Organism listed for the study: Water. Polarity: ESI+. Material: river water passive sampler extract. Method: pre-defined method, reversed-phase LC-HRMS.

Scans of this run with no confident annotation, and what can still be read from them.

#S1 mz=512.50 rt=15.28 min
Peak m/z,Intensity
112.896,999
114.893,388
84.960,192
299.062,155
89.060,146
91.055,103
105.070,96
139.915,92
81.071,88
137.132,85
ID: No annotation.

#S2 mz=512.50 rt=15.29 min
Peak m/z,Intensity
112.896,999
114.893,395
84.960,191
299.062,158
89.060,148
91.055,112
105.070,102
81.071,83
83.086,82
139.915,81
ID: Unassigned.

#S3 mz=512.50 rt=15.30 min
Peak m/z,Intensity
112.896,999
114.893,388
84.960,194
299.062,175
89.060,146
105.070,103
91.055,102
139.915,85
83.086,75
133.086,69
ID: Not annotated.

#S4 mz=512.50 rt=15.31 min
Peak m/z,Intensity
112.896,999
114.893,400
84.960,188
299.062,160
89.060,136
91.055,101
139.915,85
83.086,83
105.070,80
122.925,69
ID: No annotation.

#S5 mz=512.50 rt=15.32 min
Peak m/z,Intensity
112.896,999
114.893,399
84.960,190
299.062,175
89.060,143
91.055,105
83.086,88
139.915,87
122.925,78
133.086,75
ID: No annotation.

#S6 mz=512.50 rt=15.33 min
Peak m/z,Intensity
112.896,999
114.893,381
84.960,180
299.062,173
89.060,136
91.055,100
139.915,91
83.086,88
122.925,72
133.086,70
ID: No annotation.

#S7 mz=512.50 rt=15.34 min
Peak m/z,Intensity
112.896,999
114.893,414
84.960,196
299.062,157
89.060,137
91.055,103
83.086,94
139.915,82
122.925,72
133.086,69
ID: No annotation.

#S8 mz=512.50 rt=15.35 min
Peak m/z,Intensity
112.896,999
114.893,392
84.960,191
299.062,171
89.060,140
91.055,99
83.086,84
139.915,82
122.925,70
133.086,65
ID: No annotation.

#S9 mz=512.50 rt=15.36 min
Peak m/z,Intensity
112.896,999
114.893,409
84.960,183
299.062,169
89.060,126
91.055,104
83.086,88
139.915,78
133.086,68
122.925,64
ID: Reads as inorganic or metal-containing ion. This scan alone may not settle the call. Confidence 0.78.

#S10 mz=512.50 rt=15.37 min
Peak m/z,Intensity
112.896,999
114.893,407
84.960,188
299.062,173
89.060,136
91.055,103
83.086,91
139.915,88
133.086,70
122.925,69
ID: Reads as inorganic or metal-containing ion. This scan alone may not settle the call. Confidence 0.78.

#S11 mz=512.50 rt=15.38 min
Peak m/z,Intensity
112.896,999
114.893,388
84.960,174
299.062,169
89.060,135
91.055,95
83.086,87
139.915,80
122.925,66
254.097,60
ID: Reads as inorganic or metal-containing ion. This scan alone may not settle the call. Confidence 0.78.

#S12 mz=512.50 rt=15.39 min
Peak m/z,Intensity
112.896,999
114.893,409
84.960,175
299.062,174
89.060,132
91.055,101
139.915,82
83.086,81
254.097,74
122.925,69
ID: Reads as inorganic or metal-containing ion. This scan alone may not settle the call. Confidence 0.78.

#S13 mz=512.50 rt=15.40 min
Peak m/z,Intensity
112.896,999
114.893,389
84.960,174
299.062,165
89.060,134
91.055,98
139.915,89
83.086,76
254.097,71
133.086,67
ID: Reads as inorganic or metal-containing ion. This scan alone may not settle the call. Confidence 0.78.

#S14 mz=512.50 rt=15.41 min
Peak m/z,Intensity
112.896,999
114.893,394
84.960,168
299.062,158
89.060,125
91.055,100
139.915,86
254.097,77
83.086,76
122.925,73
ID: Reads as inorganic or metal-containing ion. This scan alone may not settle the call. Confidence 0.78.

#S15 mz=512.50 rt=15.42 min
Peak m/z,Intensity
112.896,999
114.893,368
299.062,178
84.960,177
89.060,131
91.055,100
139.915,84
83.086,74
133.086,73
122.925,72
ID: Reads as inorganic or metal-containing ion. This scan alone may not settle the call. Confidence 0.78.
